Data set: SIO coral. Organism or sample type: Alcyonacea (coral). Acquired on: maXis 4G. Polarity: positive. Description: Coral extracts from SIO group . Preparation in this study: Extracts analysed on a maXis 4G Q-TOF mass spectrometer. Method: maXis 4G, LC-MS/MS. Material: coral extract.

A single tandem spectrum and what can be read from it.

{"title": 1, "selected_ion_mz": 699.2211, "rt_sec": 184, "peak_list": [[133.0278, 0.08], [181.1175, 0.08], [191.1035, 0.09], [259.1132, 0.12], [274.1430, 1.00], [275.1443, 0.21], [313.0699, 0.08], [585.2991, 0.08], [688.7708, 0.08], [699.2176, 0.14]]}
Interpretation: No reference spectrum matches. Ranked ion formulas (unconfirmed): C28H40N2NaO17+ (84% of fragment height).
